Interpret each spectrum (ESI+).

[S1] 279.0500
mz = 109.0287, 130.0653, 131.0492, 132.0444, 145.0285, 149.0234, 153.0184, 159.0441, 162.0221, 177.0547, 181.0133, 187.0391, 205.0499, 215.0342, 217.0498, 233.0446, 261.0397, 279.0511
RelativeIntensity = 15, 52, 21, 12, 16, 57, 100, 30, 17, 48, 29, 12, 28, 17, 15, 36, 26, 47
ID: Likely formula C13H10O7 ([M+H]+, ion C13H11O7+). Confidence 0.72. CE 27.5.
Assigned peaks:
- 279.0511 = C13H11O7+ (precursor)
- 261.0397 = C13H9O6+
- 233.0446 = C12H9O5+
- 217.0498 = C12H9O4+
- 215.0342 = C12H7O4+
- 205.0499 = C11H9O4+
- 187.0391 = C11H7O3+
- 181.0133 = C8H5O5+
- 177.0547 = C10H9O3+
- 159.0441 = C10H7O2+
- 153.0184 = C7H5O4+
- 149.0234 = C8H5O3+
- 145.0285 = C9H5O2+
- 131.0492 = C9H7O+
- 109.0287 = C6H5O2+

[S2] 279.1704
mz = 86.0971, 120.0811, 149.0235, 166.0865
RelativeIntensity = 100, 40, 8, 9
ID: Tentatively H-Leu-Phe-OH, CC(C)CC(N)C(=O)NC(Cc1ccccc1)C(=O)O or a related isomer (C15H22N2O3, [M+H]+). Confidence 0.53. CE 27.5.
Structure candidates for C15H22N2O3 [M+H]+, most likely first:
- H-Leu-Phe-OH, CC(C)CC(N)C(=O)NC(Cc1ccccc1)C(=O)O, p=53%
- H-Ile-Phe, CCC(C)C(N)C(=O)NC(Cc1ccccc1)C(=O)O, p=6%
- other, p=41%
Assigned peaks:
- 166.0865 = C9H12NO2+
- 149.0235 = C8H5O3+
- 120.0811 = C8H10N+
- 86.0971 = C5H12N+

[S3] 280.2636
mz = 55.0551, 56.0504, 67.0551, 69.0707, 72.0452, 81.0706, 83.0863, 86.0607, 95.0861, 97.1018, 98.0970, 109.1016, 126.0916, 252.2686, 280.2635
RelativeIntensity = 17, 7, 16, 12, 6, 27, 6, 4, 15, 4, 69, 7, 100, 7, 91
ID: Likely formula C18H33NO ([M+H]+, ion C18H34NO+). Confidence 0.75. CE 27.5.
Structure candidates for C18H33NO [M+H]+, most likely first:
- N,N-bis(prop-2-enyl)dodecanamide, C=CCN(CC=C)C(=O)CCCCCCCCCCC, p=10%
- other, p=90%
Assigned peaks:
- 280.2635 = C18H34NO+ (precursor)
- 252.2686 = C17H34N+
- 126.0916 = C7H12NO+
- 109.1016 = C8H13+
- 98.0970 = C6H12N+
- 97.1018 = C7H13+
- 95.0861 = C7H11+
- 86.0607 = C4H8NO+
- 83.0863 = C6H11+
- 81.0706 = C6H9+
- 72.0452 = C3H6NO+
- 69.0707 = C5H9+
- 67.0551 = C5H7+
- 56.0504 = C3H6N+
- 55.0551 = C4H7+

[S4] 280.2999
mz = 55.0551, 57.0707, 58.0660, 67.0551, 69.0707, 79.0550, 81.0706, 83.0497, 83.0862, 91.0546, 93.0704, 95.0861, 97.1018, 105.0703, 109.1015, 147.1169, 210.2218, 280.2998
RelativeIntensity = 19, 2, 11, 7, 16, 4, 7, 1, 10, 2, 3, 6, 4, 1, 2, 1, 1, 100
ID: Likely formula C19H37N ([M+H]+, ion C19H38N+). Confidence 0.87. CE 27.5.
Assigned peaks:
- 280.2998 = C19H38N+ (precursor)
- 210.2218 = C14H28N+
- 109.1015 = C8H13+
- 97.1018 = C7H13+
- 95.0861 = C7H11+
- 93.0704 = C7H9+
- 83.0862 = C6H11+
- 81.0706 = C6H9+
- 79.0550 = C6H7+
- 69.0707 = C5H9+
- 67.0551 = C5H7+
- 58.0660 = C3H8N+
- 57.0707 = C4H9+
- 55.0551 = C4H7+

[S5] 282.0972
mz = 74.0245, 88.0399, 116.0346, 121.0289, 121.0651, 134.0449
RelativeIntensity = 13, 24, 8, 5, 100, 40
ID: [M+H]+ of C13H15NO6; best candidate, uncertain: 2-[[2-(4-methoxyphenyl)acetyl]amino]butanedioic acid, COc1ccc(CC(=O)NC(CC(=O)O)C(=O)O)cc1. Confidence 0.56. CE 27.5.
Structure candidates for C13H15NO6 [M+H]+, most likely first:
- 2-[[2-(4-methoxyphenyl)acetyl]amino]butanedioic acid, COc1ccc(CC(=O)NC(CC(=O)O)C(=O)O)cc1, p=56%
- other, p=44%
Assigned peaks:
- 134.0449 = C4H8NO4+
- 121.0651 = C8H9O+
- 121.0289 = C7H5O2+
- 116.0346 = C4H6NO3+
- 88.0399 = C3H6NO2+
- 74.0245 = C2H4NO2+

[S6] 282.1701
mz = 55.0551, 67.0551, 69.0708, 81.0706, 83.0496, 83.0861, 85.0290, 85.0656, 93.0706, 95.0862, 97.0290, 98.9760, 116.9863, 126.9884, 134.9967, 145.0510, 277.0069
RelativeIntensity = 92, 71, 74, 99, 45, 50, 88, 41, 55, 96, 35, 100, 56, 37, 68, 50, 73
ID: Ion formula probably C15H24NO4+. Confidence 0.84. CE 27.5.
Assigned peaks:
- 97.0290 = C5H5O2+
- 95.0862 = C7H11+
- 93.0706 = C7H9+
- 85.0656 = C5H9O+
- 85.0290 = C4H5O2+
- 83.0861 = C6H11+
- 83.0496 = C5H7O+
- 81.0706 = C6H9+
- 69.0708 = C5H9+
- 67.0551 = C5H7+
- 55.0551 = C4H7+

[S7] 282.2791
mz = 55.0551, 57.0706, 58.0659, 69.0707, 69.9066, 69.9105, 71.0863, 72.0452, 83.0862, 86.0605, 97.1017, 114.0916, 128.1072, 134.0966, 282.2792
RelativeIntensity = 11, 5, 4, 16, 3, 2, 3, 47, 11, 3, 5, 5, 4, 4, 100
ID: Tentatively the lipid FA 16:1 amide of dimethylamine (C18H35NO, [M+H]+). Confidence 0.57. CE 27.5.
Assigned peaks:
- 282.2792 = C18H36NO+ (precursor)
- 128.1072 = C7H14NO+
- 114.0916 = C6H12NO+
- 97.1017 = C7H13+
- 86.0605 = C4H8NO+
- 83.0862 = C6H11+
- 72.0452 = C3H6NO+
- 71.0863 = C5H11+
- 69.0707 = C5H9+
- 58.0659 = C3H8N+
- 57.0706 = C4H9+
- 55.0551 = C4H7+

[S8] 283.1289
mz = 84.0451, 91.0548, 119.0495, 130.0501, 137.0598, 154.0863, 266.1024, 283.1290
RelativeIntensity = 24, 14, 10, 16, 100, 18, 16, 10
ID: [M+H]+ of C13H18N2O5; best candidate, uncertain: NC(CCC(=O)NCCc1ccc(O)c(O)c1)C(=O)O. Confidence 0.57. CE 27.5.
Structure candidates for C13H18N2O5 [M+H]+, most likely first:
- NC(CCC(=O)NCCc1ccc(O)c(O)c1)C(=O)O, p=57%
- NC(=O)CCC(NCCc1ccc(O)c(O)c1)C(=O)O, p=3%
- other, p=40%
Assigned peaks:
- 283.1290 = C13H19N2O5+ (precursor)
- 266.1024 = C13H16NO5+
- 154.0863 = C8H12NO2+
- 137.0598 = C8H9O2+
- 130.0501 = C5H8NO3+
- 119.0495 = C8H7O+
- 91.0548 = C7H7+
- 84.0451 = C4H6NO+

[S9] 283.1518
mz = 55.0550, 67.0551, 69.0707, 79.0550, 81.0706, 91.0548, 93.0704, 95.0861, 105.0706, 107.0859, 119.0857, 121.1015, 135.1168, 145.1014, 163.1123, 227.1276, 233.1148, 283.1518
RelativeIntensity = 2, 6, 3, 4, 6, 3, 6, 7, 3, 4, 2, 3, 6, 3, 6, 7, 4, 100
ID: Low-mass fragments fit 145.1014 C11H13+, 121.1015 C9H13+, 119.0857 C9H11+, 107.0859 C8H11+, 95.0861 C7H11+, 93.0704 C7H9+, 91.0548 C7H7+. Possible markers: 91.0548 (benzyl or tropylium). Tentative formulas, best first: C13H24NaO5+ (score 0.23, explains 67%). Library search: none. CE 27.5.

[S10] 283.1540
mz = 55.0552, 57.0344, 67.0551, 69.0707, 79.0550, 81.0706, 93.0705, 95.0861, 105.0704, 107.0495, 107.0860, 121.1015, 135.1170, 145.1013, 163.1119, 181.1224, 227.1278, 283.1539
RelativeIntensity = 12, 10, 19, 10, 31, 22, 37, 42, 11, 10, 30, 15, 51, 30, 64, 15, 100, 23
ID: Likely formula C15H22O5 ([M+H]+, ion C15H23O5+). Confidence 0.81. CE 27.5.
Assigned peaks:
- 283.1539 = C15H23O5+ (precursor)
- 227.1278 = C12H19O4+
- 181.1224 = C11H17O2+
- 163.1119 = C11H15O+
- 145.1013 = C11H13+
- 135.1170 = C10H15+
- 121.1015 = C9H13+
- 107.0860 = C8H11+
- 107.0495 = C7H7O+
- 105.0704 = C8H9+
- 95.0861 = C7H11+
- 93.0705 = C7H9+
- 81.0706 = C6H9+
- 79.0550 = C6H7+
- 69.0707 = C5H9+
- 67.0551 = C5H7+
- 57.0344 = C3H5O+
- 55.0552 = C4H7+

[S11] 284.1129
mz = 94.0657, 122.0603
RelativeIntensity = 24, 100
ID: Likely formula C13H17NO6 ([M+H]+, ion C13H18NO6+). Confidence 0.86. CE 27.5.
Structure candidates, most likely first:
- O=Cc1ccc(NC2OC(CO)C(O)C(O)C2O)cc1 as [M+H]+ (in silico), p=12%
- Nc1cc(CO)ccc1OC1OC(CO)C(O)C(O)C1O as [M+H-H2O]+, p=5%
- other, p=83%
Assigned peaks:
- 122.0603 = C7H8NO+
- 94.0657 = C6H8N+

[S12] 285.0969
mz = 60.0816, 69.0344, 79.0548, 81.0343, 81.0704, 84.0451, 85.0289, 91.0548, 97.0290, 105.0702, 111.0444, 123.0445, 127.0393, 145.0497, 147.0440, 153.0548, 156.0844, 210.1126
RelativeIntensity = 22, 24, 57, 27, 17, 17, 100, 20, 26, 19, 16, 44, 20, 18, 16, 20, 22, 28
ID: Tentatively Benzoyl-beta-D-glucoside, O=C(OC1OC(CO)C(O)C(O)C1O)c1ccccc1 or a related isomer (C13H16O7, [M+H]+). Confidence 0.52. CE 27.5.
Structure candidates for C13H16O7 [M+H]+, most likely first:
- Benzoyl-beta-D-glucoside, O=C(OC1OC(CO)C(O)C(O)C1O)c1ccccc1, p=52%
- Oc1ccccc1C1OCC2OC(O)C(O)C(O)C2O1, p=5%
- O=C=C1C=CC=CC1OC1OC(CO)C(O)C(O)C1O, p=4%
- other, p=39%
Assigned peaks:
- 153.0548 = C8H9O3+
- 147.0440 = C9H7O2+
- 145.0497 = C6H9O4+
- 127.0393 = C6H7O3+
- 123.0445 = C7H7O2+
- 111.0444 = C6H7O2+
- 105.0702 = C8H9+
- 97.0290 = C5H5O2+
- 91.0548 = C7H7+
- 85.0289 = C4H5O2+
- 81.0704 = C6H9+
- 81.0343 = C5H5O+
- 79.0548 = C6H7+
- 69.0344 = C4H5O+

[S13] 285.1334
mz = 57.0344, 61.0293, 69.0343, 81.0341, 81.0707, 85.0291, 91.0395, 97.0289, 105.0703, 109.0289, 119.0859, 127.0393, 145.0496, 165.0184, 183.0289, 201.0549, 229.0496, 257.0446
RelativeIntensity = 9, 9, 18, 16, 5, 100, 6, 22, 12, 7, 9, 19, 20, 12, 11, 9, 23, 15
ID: [M+H]+ of C14H20O6; probably Phenylethyl 2-Glucoside, OCC1OC(OCCc2ccccc2)C(O)C(O)C1O or a near isomer. Confidence 0.73. CE 27.5.
Structure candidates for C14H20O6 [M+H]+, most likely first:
- Phenylethyl 2-Glucoside, OCC1OC(OCCc2ccccc2)C(O)C(O)C1O, p=73%
- 6-(hydroxymethyl)-4-(1-phenylethoxy)oxane-2,3,5-triol, CC(OC1C(O)C(O)OC(CO)C1O)c1ccccc1, p=5%
- other, p=22%
Assigned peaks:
- 201.0549 = C12H9O3+
- 183.0289 = C8H7O5+
- 145.0496 = C6H9O4+
- 127.0393 = C6H7O3+
- 119.0859 = C9H11+
- 109.0289 = C6H5O2+
- 105.0703 = C8H9+
- 97.0289 = C5H5O2+
- 91.0395 = C3H7O3+
- 85.0291 = C4H5O2+
- 81.0707 = C6H9+
- 81.0341 = C5H5O+
- 69.0343 = C4H5O+
- 61.0293 = C2H5O2+
- 57.0344 = C3H5O+

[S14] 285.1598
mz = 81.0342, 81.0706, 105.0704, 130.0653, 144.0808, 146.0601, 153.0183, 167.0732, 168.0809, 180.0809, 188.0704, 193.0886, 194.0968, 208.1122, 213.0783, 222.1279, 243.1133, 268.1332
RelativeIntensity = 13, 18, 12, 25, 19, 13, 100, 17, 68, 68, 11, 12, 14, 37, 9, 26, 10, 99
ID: Likely formula C17H20N2O2 ([M+H]+, ion C17H21N2O2+). Confidence 0.82. CE 27.5.
Assigned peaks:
- 268.1332 = C17H18NO2+
- 243.1133 = C14H15N2O2+
- 222.1279 = C16H16N+
- 208.1122 = C15H14N+
- 194.0968 = C14H12N+
- 193.0886 = C14H11N+•
- 188.0704 = C11H10NO2+
- 180.0809 = C13H10N+
- 168.0809 = C12H10N+
- 167.0732 = C12H9N+•
- 146.0601 = C9H8NO+
- 144.0808 = C10H10N+
- 130.0653 = C9H8N+
- 105.0704 = C8H9+
- 81.0706 = C6H9+
- 81.0342 = C5H5O+

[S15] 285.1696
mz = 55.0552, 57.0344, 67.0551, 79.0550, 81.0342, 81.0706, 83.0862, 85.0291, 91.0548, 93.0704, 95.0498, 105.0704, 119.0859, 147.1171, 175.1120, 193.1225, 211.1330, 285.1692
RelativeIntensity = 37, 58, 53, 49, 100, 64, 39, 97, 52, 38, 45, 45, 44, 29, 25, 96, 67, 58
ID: Likely formula C15H24O5 ([M+H]+, ion C15H25O5+). Confidence 0.73. CE 27.5.
Structure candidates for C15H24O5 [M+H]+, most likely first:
- O=C(CCCCCCCc1ccco1)OCC(O)CO (in silico), p=11%
- CCC=CCC1C(=O)CCC1CC(=O)OCC(O)CO, p=10%
- other, p=79%
Assigned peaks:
- 285.1692 = C15H25O5+ (precursor)
- 211.1330 = C12H19O3+
- 193.1225 = C12H17O2+
- 175.1120 = C12H15O+
- 147.1171 = C11H15+
- 119.0859 = C9H11+
- 105.0704 = C8H9+
- 95.0498 = C6H7O+
- 93.0704 = C7H9+
- 91.0548 = C7H7+
- 85.0291 = C4H5O2+
- 83.0862 = C6H11+
- 81.0706 = C6H9+
- 81.0342 = C5H5O+
- 79.0550 = C6H7+
- 67.0551 = C5H7+
- 57.0344 = C3H5O+
- 55.0552 = C4H7+

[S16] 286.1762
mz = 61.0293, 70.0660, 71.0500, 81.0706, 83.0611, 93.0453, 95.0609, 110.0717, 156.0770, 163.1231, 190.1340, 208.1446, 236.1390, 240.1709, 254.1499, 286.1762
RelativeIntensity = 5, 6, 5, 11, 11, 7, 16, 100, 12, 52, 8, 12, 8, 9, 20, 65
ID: Likely formula C13H23N3O4 ([M+H]+, ion C13H24N3O4+). Likely class: Carboxylic acids and derivatives. Confidence 0.80. CE 27.5.
Assigned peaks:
- 286.1762 = C13H24N3O4+ (precursor)
- 254.1499 = C12H20N3O3+
- 240.1709 = C12H22N3O2+
- 236.1390 = C12H18N3O2+
- 208.1446 = C11H18N3O+
- 190.1340 = C11H16N3+
- 163.1231 = C10H15N2+
- 156.0770 = C6H10N3O2+
- 110.0717 = C5H8N3+
- 95.0609 = C5H7N2+
- 93.0453 = C5H5N2+
- 83.0611 = C4H7N2+
- 81.0706 = C6H9+
- 71.0500 = C4H7O+
- 70.0660 = C4H8N+
- 61.0293 = C2H5O2+

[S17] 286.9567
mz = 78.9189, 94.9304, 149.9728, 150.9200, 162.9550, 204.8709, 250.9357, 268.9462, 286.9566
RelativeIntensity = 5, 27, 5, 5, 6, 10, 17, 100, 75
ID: Reads as inorganic or metal-containing ion. Confidence 0.65. CE 27.5.

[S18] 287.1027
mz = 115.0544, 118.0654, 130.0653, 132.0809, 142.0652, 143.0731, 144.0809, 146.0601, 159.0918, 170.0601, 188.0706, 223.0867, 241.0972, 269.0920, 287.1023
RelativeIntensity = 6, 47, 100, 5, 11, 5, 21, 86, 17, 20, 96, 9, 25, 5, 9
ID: Likely 2-(3-carboxypropanoylamino)-3-indol-3-ylpropanoic acid, O=C(O)CCC(=O)NC(Cc1c[nH]c2ccccc12)C(=O)O (C15H16N2O5, [M+H-H2O]+). Confidence 0.81. CE 27.5.
Structure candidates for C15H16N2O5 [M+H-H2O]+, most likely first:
- 2-(3-carboxypropanoylamino)-3-indol-3-ylpropanoic acid, O=C(O)CCC(=O)NC(Cc1c[nH]c2ccccc12)C(=O)O, p=81%
- other, p=19%
Assigned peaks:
- 287.1023 = C15H15N2O4+ (precursor)
- 269.0920 = C15H13N2O3+
- 241.0972 = C14H13N2O2+
- 223.0867 = C14H11N2O+
- 188.0706 = C11H10NO2+ (piece *C(Cc1c[nH]c2ccccc12)C(=O)O)
- 170.0601 = C11H8NO+
- 159.0918 = C10H11N2+ tryptophan immonium
- 146.0601 = C9H8NO+
- 144.0809 = C10H10N+
- 142.0652 = C10H8N+
- 132.0809 = C9H10N+ (piece *Cc1c[nH]c2ccccc12)
- 130.0653 = C9H8N+ indolylmethyl (quinolinium)
- 118.0654 = C8H8N+ (piece *c1c[nH]c2ccccc12)
- 115.0544 = C9H7+

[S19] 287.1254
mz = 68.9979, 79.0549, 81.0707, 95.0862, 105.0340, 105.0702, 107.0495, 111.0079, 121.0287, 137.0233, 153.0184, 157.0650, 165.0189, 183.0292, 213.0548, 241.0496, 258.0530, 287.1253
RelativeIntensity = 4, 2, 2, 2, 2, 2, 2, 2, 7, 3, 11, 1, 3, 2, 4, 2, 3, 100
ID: Ion formula probably C15H20NaO4+. Confidence 0.83. CE 27.5.
Assigned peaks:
- 287.1253 = C15H20NaO4+ (precursor)
- 165.0189 = C8H5O4+
- 157.0650 = C11H9O+
- 153.0184 = C7H5O4+
- 137.0233 = C7H5O3+
- 121.0287 = C7H5O2+
- 111.0079 = C5H3O3+
- 107.0495 = C7H7O+
- 105.0702 = C8H9+
- 105.0340 = C7H5O+
- 95.0862 = C7H11+
- 81.0707 = C6H9+
- 79.0549 = C6H7+
- 68.9979 = C3HO2+

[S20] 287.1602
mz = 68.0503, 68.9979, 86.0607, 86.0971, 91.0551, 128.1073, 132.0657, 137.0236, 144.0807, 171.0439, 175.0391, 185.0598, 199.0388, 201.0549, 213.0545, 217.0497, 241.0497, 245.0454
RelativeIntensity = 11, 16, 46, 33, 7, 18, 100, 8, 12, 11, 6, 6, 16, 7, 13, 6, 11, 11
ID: Likely formula C13H22N2O5 ([M+H]+, ion C13H23N2O5+). Confidence 0.82. CE 27.5.
Structure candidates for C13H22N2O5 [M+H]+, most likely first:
- CCCCC(NC(C)=O)C(=O)N1CC(O)CC1C(=O)O, p=8%
- CCC(C)C(NC(C)=O)C(=O)N1CC(O)CC1C(=O)O (in silico), p=4%
- CC(=O)NC(C(=O)N1CC(O)CC1C(=O)O)C(C)(C)C, p=4%
- other, p=84%
Assigned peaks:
- 144.0807 = C10H10N+
- 137.0236 = C7H5O3+
- 132.0657 = C5H10NO3+
- 128.1073 = C7H14NO+
- 91.0551 = C7H7+
- 86.0971 = C5H12N+
- 86.0607 = C4H8NO+
- 68.9979 = C3HO2+
- 68.0503 = C4H6N+

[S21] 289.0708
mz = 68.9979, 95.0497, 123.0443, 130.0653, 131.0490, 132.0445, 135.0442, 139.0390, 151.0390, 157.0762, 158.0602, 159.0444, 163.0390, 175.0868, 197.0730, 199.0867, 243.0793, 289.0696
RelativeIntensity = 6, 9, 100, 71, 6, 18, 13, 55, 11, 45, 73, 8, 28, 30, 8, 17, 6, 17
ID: Likely formula C15H12O6 ([M+H]+, ion C15H13O6+). Some main peaks are unassigned, so the spectrum may be mixed. CE 27.5.

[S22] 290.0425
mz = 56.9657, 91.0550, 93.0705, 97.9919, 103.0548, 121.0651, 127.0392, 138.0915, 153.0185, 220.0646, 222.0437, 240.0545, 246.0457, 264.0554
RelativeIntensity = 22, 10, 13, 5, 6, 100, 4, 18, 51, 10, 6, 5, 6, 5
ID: Tentative formulas, best first: C10H13NO7P+ (score 0.59, explains 61%). Top candidate: [M+H]+ of C10H12NO7P. If C10H13NO7P+: assigned ions: 153.0185 C7H5O4+, 138.0915 C8H12NO+, 127.0392 C6H7O3+, 121.0651 C8H9O+, 103.0548 C8H7+, 93.0705 C7H9+, 91.0550 C7H7+. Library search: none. CE 27.5.

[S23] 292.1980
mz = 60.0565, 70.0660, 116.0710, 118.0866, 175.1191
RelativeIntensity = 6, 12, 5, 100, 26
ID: Low-mass fragments fit 118.0866 C5H12NO2+. Formula: undetermined. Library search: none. CE 27.5.

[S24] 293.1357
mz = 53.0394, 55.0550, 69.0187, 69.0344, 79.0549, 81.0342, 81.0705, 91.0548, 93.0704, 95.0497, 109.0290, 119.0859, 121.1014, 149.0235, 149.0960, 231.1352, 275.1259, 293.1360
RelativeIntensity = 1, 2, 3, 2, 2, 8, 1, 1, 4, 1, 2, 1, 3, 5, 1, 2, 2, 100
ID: Losses from the precursor: H2O to 275.1259. Low-mass fragments fit 149.0960 C10H13O+, 121.1014 C9H13+, 119.0859 C9H11+, 109.0290 C6H5O2+, 95.0497 C6H7O+, 93.0704 C7H9+, 91.0548 C7H7+. Possible markers: 91.0548 (benzyl or tropylium). Formula: undetermined. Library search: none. CE 27.5.

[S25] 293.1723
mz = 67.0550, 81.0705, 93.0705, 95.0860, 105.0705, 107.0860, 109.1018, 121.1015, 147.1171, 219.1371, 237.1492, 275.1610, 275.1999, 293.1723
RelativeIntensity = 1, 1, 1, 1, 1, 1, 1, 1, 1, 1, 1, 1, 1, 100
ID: Ion formula probably C15H26NaO4+. Confidence 0.79. CE 27.5.
Assigned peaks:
- 293.1723 = C15H26NaO4+ (precursor)
- 237.1492 = C14H21O3+
- 147.1171 = C11H15+
- 121.1015 = C9H13+
- 109.1018 = C8H13+
- 107.0860 = C8H11+
- 105.0705 = C8H9+
- 95.0860 = C7H11+
- 93.0705 = C7H9+
- 81.0705 = C6H9+
- 67.0550 = C5H7+

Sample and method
Species named by the depositors: Persicaria chinensis
Acquired on: Q Exactive
Project: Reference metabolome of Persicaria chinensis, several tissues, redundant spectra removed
